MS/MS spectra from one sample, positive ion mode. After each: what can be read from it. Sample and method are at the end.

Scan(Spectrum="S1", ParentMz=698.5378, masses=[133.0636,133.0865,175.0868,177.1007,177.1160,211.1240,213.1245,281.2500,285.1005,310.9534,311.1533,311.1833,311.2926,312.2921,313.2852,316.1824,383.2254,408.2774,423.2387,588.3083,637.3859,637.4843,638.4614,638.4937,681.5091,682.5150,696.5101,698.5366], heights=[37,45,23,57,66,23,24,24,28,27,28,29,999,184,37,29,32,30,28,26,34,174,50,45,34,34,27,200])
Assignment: Tentatively CCCCCCCCCCCCCCCCCC(=O)OCCOCCOCCOCCOCCOCCOCCOCCOCCO or a related isomer (C36H72O11, [M+NH4]+). Class: Fatty Acyls. (p = 0.64). RT 488 s.
Annotated peaks: 133.0865 C6H13O3+ | 311.2926 C20H39O2+ | 312.2921 C19H38NO2+ | 637.4843 C34H69O10+ (loss of C2H7NO) | 698.5366 C36H76NO11+ precursor
Ranked candidates for C36H72O11 [M+NH4]+: 0.64 CCCCCCCCCCCCCCCCCC(=O)OCCOCCOCCOCCOCCOCCOCCOCCOCCO | 0.36 not listed

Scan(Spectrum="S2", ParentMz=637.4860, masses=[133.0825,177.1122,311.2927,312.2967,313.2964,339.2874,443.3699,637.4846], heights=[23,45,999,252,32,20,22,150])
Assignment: Tentatively CCCCCCCCCCCCCCCCCC(=O)OCCOCCOCCOCCOCCOCCOCCOCCO or a related isomer (C34H68O10, [M+H]+). Class: Fatty Acyls. (p = 0.64). RT 489 s.
Annotated peaks: 311.2927 C20H39O2+ | 637.4846 C34H69O10+ precursor
Ranked candidates for C34H68O10 [M+H]+: 0.64 CCCCCCCCCCCCCCCCCC(=O)OCCOCCOCCOCCOCCOCCOCCOCCO | 0.36 not listed

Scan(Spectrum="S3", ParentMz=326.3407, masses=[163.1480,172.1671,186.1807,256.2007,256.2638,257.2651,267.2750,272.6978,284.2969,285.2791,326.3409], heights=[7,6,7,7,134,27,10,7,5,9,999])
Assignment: [M+H]+ of C21H43NO; probably amylamine-C16:0, CCCCCCCCCCCCCCCC(=O)NCCCCC or a near isomer. This scan alone may not settle the call. (p = 0.79). RT 493 s.
Annotated peaks: 163.1480 C12H19+ | 256.2638 C16H34NO+ (loss of C5H10) | 326.3409 C21H44NO+ precursor
Ranked candidates for C21H43NO [M+H]+: 0.12 amylamine-C16:0, CCCCCCCCCCCCCCCC(=O)NCCCCC | 0.04 N-(3-methylbutyl)hexadecanamide, CCCCCCCCCCCCCCCC(=O)NCCC(C)C | 0.03 CCCCCCCCCCCCCCCC(=O)NCC(C)CC (in silico) | 0.81 not listed

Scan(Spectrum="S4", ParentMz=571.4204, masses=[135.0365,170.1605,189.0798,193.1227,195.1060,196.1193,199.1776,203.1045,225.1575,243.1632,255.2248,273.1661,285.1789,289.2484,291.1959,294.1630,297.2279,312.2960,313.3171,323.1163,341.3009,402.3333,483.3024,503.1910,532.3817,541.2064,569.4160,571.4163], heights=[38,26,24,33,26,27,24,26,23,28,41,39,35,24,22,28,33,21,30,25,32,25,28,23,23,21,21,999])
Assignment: Best ion formula, uncertain: C30H60NaO8+. Another ion of the same compound would help confirm this. RT 493 s.

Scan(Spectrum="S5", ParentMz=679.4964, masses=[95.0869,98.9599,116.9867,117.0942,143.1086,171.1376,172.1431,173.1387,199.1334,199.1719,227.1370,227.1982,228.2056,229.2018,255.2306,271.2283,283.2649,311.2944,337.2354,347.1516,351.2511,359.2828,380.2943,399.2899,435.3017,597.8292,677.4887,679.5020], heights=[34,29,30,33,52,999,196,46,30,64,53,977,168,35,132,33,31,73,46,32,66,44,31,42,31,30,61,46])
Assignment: [M+H]+ of C36H70O11; probably CCCCCCCCCCCC(=O)OCCOCCOCCOCCOCCOCCOCCOCCOC(=O)CCCCCCC or a near isomer. (p = 0.71). RT 496 s.
Annotated peaks: 171.1376 C10H19O2+ | 227.1982 C14H27O2+ | 255.2306 C16H31O2+ | 311.2944 C20H39O2+ | 337.2354 C20H33O4+ | 351.2511 C21H35O4+ | 359.2828 C20H39O5+ | 679.5020 C36H71O11+ precursor
Ranked candidates for C36H70O11 [M+H]+: 0.71 CCCCCCCCCCCC(=O)OCCOCCOCCOCCOCCOCCOCCOCCOC(=O)CCCCCCC | 0.29 not listed

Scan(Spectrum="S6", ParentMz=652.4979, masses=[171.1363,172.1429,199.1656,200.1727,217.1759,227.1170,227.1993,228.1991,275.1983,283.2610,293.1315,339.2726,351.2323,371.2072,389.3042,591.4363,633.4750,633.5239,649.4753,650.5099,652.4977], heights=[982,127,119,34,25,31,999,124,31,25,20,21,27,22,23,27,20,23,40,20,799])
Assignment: Tentatively CCCCCCCCCCCC(=O)OCCOCCOCCOCCOCCOCCOCCOC(=O)CCCCCCC or a related isomer (C34H66O10, [M+NH4]+). Class: Fatty Acyls. This scan alone may not settle the call. (p = 0.62). RT 497 s.
Annotated peaks: 171.1363 C10H19O2+ | 227.1993 C14H27O2+ | 652.4977 C34H70NO10+ precursor
Ranked candidates for C34H66O10 [M+NH4]+: 0.62 CCCCCCCCCCCC(=O)OCCOCCOCCOCCOCCOCCOCCOC(=O)CCCCCCC | 0.38 not listed

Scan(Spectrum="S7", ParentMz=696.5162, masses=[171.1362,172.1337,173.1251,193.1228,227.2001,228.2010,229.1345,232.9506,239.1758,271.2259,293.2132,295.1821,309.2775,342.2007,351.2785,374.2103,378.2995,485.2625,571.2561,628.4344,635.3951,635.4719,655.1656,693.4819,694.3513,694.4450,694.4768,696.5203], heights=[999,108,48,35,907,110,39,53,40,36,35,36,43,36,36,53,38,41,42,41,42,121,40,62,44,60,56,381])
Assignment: Best ion formula, uncertain: C36H74NO11+. This scan alone may not settle the call. (p = 0.59). RT 497 s.
Annotated peaks: 171.1362 C10H19O2+ | 172.1337 C9H18NO2+ | 227.2001 C14H27O2+ | 309.2775 C20H37O2+ | 635.4719 C34H67O10+ (loss of C2H7NO) | 696.5203 C36H74NO11+ precursor
Ranked candidates for C36H70O11 [M+NH4]+: 0.37 CCCCCCCCCCCC(=O)OCCOCCOCCOCCOCCOCCOCCOCCOC(=O)CCCCCCC | 0.03 CCCCCCCCCCCC(=O)OCCOCCOCCOCCOCCOCCOCCOCCOC(=O)C(CC)CCCC | 0.60 not listed

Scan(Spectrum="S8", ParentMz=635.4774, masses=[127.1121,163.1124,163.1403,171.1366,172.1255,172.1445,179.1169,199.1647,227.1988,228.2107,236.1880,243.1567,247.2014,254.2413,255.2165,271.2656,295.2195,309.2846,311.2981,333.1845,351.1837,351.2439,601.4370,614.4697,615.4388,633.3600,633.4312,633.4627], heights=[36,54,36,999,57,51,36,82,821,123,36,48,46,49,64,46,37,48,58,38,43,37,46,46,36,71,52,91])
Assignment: Tentatively CCCCCCCCCCCC(=O)OCCOCCOCCOCCOCCOCCOCCOC(=O)CCCCCCC or a related isomer (C34H66O10, [M+H]+). This scan alone may not settle the call. (p = 0.55). RT 499 s.
Annotated peaks: 163.1124 C11H15O+ | 171.1366 C10H19O2+ | 227.1988 C14H27O2+ | 243.1567 C13H23O4+ | 271.2656 C17H35O2+ | 311.2981 C20H39O2+ | 601.4370 C33H61O9+ (loss of CH6O)
Ranked candidates for C34H66O10 [M+H]+: 0.55 CCCCCCCCCCCC(=O)OCCOCCOCCOCCOCCOCCOCCOC(=O)CCCCCCC | 0.45 not listed

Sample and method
Organism: Homo sapiens
Acquired on: maXis
Study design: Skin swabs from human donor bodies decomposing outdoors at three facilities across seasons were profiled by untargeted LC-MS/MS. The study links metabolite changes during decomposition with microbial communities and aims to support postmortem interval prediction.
Material: skin swab
Method: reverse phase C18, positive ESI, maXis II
Extract: 80% methanol
Clinical group: deceased
Treatment: decomposition of donor body outdoors
Title: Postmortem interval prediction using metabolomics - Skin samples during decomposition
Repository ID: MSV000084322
